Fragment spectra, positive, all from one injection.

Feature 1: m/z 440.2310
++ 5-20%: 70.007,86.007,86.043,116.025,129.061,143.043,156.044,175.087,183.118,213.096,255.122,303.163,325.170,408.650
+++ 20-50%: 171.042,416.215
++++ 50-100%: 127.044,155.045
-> Small ions: 155.045 C6H7N2O3+. No confident formula. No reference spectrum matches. Eluted at 2.3 min.

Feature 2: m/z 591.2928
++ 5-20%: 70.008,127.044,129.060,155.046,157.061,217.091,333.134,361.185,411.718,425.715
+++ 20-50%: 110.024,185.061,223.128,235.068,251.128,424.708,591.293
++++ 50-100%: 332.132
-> Small ions: 157.061 C6H9N2O3+, 110.024 C5H4NO2+. No confident formula. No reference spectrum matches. Eluted at 2.4 min.

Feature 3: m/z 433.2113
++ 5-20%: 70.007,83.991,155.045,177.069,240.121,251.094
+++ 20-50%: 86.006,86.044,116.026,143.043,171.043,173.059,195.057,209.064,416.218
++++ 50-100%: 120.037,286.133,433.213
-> Small ions: 155.045 C6H7N2O3+. No confident formula. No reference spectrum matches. Eluted at 2.4 min.

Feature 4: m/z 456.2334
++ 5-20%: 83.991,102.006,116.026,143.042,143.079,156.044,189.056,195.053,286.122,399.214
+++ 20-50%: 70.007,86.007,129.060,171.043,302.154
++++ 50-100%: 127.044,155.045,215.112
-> Small ions: 155.045 C6H7N2O3+. No confident formula. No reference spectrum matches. Eluted at 2.4 min.

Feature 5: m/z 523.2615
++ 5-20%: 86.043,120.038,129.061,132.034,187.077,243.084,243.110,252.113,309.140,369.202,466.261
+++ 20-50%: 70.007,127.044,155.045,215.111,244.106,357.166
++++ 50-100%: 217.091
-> Small ions: 155.045 C6H7N2O3+. No confident formula. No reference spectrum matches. Eluted at 2.4 min.

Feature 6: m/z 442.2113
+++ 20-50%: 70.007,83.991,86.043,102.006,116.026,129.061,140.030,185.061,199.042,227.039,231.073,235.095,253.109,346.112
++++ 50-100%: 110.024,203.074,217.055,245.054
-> Small ions: 110.024 C5H4NO2+. No confident formula. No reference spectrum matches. Eluted at 2.6 min.

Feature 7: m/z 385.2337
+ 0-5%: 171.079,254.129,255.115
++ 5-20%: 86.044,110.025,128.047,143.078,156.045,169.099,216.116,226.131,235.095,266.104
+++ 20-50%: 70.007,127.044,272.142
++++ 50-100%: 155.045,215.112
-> Small ions: 155.045 C6H7N2O3+, 110.025 C5H4NO2+. No confident formula. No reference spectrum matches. Eluted at 2.6 min.

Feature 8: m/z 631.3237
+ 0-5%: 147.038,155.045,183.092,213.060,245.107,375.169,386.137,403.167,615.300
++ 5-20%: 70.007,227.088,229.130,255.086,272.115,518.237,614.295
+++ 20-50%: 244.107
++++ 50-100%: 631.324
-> Losses from the precursor: NH3 to 614.295. No confident formula. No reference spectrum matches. Eluted at 2.6 min.

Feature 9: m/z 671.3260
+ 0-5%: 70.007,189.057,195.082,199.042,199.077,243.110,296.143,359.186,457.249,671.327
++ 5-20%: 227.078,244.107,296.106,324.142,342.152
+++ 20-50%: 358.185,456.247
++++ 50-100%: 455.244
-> Candidate ion formulas, none certain: C38H44FN4O6+ (96% of fragment height). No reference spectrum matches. Eluted at 2.7 min.

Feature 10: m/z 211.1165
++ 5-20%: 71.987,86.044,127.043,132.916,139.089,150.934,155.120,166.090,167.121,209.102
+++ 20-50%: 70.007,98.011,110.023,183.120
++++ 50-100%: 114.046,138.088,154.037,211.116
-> Losses from the precursor: CO to 183.120. No confident formula. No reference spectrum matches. Eluted at 2.8 min.

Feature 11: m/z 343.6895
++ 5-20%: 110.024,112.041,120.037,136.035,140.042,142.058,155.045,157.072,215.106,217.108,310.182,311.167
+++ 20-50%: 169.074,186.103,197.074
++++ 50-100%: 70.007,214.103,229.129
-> Small ions: 110.024 C5H4NO2+. No confident formula. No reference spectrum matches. Eluted at 3.1 min.

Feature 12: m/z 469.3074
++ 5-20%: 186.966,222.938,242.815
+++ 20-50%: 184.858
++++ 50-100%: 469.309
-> Tentative composition C28H41N2O4+. Eluted at 6.0 min.

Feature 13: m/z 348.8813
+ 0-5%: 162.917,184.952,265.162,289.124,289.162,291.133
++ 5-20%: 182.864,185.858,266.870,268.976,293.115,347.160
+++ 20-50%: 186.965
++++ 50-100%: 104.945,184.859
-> Reads as inorganic or metal-containing ion. Estimated probability 0.80. Eluted at 7.2 min.

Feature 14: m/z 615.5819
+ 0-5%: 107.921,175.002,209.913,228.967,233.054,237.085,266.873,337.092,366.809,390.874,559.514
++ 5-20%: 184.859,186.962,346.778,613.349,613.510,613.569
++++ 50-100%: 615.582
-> Reads as inorganic or metal-containing ion. Estimated probability 0.65. Eluted at 7.2 min.

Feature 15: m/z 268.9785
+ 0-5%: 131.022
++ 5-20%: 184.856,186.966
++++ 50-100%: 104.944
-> Reads as inorganic or metal-containing ion. A better scan would help confirm this. Estimated probability 0.76. Eluted at 7.5 min.

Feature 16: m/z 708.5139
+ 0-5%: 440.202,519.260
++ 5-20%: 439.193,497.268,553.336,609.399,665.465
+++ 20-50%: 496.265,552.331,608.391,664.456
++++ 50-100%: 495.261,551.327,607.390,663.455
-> Losses from the precursor: C2H7N to 663.455. Candidate ion formulas, none certain: C37H76NO7P2+ (68% of fragment height). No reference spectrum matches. Eluted at 8.3 min.

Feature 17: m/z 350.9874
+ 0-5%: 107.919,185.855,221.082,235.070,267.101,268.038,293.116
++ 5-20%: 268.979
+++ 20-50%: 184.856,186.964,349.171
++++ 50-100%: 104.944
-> Reads as inorganic or metal-containing ion. Estimated probability 0.80. Eluted at 9.1 min.

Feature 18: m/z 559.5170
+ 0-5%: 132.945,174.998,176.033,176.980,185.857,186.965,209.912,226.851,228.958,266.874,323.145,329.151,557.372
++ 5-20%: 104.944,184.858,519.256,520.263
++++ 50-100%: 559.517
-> Reads as inorganic or metal-containing ion. Estimated probability 0.80. Eluted at 9.2 min.

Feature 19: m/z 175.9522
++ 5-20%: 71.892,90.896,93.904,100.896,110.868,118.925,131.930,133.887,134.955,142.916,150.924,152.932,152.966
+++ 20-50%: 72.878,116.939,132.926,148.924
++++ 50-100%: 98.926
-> Reads as inorganic or metal-containing ion. Estimated probability 0.80. Eluted at 9.6 min.

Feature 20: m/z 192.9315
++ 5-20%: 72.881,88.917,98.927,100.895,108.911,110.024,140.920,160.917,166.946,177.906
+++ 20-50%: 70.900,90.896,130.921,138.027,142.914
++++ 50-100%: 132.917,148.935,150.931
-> Reads as inorganic or metal-containing ion. Estimated probability 0.80. Eluted at 9.7 min.

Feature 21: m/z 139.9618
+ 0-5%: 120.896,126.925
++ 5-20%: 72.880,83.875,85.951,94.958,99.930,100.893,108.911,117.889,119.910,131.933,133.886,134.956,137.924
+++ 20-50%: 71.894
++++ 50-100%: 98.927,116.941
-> Reads as inorganic or metal-containing ion. Estimated probability 0.80. Eluted at 9.7 min.

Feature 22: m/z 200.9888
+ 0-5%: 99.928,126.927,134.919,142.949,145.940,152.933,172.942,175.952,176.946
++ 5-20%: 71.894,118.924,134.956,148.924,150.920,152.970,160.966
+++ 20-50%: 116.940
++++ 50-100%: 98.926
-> Reads as inorganic or metal-containing ion. Estimated probability 0.80. Eluted at 10.0 min.

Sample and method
Source: Bacteroides vulgatus
Acquired on: impact HD
Study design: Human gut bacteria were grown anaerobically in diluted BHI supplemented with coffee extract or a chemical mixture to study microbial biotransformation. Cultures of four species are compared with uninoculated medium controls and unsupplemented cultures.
Extract: 50% methanol-water
Medium: diluted BHI
Setting: anaerobic
Time: 48 h
Strain: ATCC 8482
Treatment: coffee extract
Title: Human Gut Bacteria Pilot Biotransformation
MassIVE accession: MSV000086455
